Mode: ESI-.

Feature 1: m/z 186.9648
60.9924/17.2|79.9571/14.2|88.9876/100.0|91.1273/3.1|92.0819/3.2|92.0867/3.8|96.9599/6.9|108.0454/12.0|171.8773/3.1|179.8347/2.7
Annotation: Mass differences fit H3PO4 to 88.9876. Retention 2.6 min. Collision energy 40.

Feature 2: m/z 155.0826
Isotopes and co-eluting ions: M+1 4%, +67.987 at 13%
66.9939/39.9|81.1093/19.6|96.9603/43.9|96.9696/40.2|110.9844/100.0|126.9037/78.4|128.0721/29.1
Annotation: Best ion formula, uncertain: C7H11N2O2-. Some main peaks are unassigned, so the spectrum may be mixed. Retention 2.6 min. Collision energy 40.

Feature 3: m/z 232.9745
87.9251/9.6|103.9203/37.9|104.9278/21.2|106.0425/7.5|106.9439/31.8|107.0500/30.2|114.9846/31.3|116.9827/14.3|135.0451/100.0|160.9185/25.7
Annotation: Likely inorganic or metal-containing ion. A better scan would help confirm this. The spectrum may be mixed. Retention 2.7 min. Collision energy 40.

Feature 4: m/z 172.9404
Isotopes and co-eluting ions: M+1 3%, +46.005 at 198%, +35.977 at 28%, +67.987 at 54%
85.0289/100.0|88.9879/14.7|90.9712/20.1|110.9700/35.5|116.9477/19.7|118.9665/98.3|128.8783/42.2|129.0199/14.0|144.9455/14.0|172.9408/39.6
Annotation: Likely inorganic or metal-containing ion. Retention 2.6 min. Collision energy 40.

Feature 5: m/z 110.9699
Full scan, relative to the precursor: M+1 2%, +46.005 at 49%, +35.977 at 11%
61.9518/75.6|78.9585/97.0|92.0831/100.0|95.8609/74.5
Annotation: Likely inorganic or metal-containing ion. Retention 2.7 min. Collision energy 40.

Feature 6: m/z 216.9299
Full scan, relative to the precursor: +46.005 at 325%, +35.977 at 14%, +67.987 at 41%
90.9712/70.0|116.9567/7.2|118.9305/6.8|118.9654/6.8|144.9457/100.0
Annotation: Likely inorganic or metal-containing ion. Retention 2.7 min. Collision energy 40.

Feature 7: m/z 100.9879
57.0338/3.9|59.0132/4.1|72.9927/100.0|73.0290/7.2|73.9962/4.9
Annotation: C3HO4-; most likely C3H2O4 as [M-H]-. No structure assigned. A better scan would help confirm this. The spectrum may be mixed. Retention 2.7 min. Collision energy 40.
Peaks:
- m/z 72.9927 C2HO3- loss of CO
Ranked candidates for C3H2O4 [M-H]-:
- 0.17 4-hydroxyoxetane-2,3-dione, O=C1OC(O)C1=O
- 0.11 2,5,6-trioxatricyclo[2.1.1.01,4]hexan-3-ol, OC1OC23OC12O3
- 0.05 formyl 2-oxoacetate, O=COC(=O)C=O
- 0.67 not listed

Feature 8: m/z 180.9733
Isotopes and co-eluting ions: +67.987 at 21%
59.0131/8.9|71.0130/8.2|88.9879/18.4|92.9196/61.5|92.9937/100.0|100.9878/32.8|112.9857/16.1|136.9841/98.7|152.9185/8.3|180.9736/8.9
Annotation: Likely inorganic or metal-containing ion. Retention 2.7 min. Collision energy 40.

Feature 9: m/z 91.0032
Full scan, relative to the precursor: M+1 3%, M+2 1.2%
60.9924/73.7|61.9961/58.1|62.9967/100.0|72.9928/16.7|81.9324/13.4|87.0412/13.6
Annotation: Mass differences fit H2O to 72.9928, CH2O to 60.9924. Retention 2.7 min. Collision energy 40.

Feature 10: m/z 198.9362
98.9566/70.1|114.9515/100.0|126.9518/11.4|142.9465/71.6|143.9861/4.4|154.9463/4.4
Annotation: Likely inorganic or metal-containing ion. Retention 2.7 min. Collision energy 40.

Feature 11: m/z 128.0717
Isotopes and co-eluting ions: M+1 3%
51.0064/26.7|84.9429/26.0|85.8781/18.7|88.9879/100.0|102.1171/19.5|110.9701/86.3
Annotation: Ion formula C6H10NO2-; adduct and structure open. Some main peaks are unassigned, so the spectrum may be mixed. Retention 2.6 min. Collision energy 40.

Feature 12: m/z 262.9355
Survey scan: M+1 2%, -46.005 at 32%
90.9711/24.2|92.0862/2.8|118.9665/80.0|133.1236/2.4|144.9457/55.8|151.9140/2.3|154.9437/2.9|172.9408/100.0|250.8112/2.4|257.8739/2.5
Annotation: Likely inorganic or metal-containing ion. Retention 2.6 min. Collision energy 40.

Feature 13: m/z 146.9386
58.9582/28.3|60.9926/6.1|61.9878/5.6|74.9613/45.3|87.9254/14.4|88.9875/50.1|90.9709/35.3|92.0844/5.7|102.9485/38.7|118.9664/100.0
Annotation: Likely inorganic or metal-containing ion. The spectrum may be mixed. Retention 2.7 min. Collision energy 40.

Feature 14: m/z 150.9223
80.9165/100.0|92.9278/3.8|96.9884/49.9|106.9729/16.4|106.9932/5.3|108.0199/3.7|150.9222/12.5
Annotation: Likely inorganic or metal-containing ion. Retention 2.7 min. Collision energy 40.

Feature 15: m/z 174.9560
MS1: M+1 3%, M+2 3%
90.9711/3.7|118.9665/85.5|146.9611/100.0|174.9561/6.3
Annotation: Reads as calcium adduct ion (CaC3H3O6-). Retention 2.6 min. Collision energy 40.

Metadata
Organism: Canis lupus familiaris
Mass spectrometer: Thermo Q Exactive Orbitrap
Study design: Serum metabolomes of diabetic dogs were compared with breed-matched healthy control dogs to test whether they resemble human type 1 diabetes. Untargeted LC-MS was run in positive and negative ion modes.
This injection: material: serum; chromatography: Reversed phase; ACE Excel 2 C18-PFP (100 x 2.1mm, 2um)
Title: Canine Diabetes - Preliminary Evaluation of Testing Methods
